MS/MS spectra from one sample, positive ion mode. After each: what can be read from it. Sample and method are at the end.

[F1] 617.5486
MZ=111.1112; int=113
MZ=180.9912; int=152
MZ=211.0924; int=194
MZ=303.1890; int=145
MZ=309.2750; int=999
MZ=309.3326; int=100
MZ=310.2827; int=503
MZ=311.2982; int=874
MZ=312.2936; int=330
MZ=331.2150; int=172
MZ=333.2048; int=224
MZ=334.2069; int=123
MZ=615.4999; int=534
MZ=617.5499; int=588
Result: The ion is C40H73O4+. This scan alone may not settle the call. Much of the strong signal is not assigned to this ion. Observed at 12.3 min.

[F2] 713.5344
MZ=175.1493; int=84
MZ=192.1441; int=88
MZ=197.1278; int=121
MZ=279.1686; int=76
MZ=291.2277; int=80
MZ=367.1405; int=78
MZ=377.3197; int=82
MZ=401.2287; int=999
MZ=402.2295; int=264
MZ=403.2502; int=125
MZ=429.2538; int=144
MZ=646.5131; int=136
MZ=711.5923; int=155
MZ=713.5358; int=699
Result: Formula: undetermined. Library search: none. Observed at 12.3 min.

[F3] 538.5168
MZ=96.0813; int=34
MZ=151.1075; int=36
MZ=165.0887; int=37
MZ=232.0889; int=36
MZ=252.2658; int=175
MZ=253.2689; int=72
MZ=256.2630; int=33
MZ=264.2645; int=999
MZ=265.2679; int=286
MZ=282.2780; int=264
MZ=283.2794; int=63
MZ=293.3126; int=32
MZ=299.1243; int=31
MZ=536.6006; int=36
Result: The ion is C34H68NO3+. This scan alone may not settle the call. Much of the strong signal is not assigned to this ion. Observed at 12.4 min.

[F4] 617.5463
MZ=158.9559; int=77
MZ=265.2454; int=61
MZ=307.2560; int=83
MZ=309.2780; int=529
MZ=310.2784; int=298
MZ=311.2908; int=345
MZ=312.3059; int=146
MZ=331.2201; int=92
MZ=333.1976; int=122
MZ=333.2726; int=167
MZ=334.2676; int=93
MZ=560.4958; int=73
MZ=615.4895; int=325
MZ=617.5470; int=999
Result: Ion formula probably C40H73O4+. This scan alone may not settle the call. Observed at 12.4 min.

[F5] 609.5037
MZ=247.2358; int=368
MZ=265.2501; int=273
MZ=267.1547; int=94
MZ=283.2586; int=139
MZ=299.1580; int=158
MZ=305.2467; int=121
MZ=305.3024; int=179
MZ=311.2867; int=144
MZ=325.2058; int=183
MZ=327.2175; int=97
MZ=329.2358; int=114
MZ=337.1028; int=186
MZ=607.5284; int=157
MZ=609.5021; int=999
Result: Formula: undetermined. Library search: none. Observed at 12.4 min.

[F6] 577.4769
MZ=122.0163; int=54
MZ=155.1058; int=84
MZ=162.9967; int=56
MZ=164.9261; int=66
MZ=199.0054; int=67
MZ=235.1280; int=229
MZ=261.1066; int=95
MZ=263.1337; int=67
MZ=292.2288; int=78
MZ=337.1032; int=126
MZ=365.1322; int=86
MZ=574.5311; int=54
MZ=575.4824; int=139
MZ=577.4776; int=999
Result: Ion formula probably C34H66NaO5+. Another ion of the same compound would help confirm this. Observed at 12.4 min.

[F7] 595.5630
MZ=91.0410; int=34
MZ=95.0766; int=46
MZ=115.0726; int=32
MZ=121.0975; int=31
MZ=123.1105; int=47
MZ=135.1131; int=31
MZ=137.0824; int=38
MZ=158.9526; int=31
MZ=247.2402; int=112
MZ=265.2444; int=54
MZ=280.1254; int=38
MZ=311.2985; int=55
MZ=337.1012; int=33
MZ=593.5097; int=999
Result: Ion formula probably C38H75O4+. Much of the strong signal is not assigned to this ion. Observed at 12.5 min.

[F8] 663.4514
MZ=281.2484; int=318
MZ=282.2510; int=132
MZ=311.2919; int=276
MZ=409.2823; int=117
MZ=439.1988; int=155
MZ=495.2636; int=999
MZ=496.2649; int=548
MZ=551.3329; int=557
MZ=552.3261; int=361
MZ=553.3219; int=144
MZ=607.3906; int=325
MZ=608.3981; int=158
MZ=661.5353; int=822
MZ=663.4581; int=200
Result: Likely Tris(2,4-di-tert-butylphenyl)phosphate, CC(C)(C)c1ccc(OP(=O)(Oc2ccc(C(C)(C)C)cc2C(C)(C)C)Oc2ccc(C(C)(C)C)cc2C(C)(C)C)c(C(C)(C)C)c1 or a close isomer (C42H63O4P, [M+H]+). Observed at 12.5 min.

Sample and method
Species: Homo sapiens
Acquired on: maXis
Study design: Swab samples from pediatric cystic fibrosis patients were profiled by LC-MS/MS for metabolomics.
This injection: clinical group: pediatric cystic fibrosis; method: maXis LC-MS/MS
Study: Pediatric CF samples
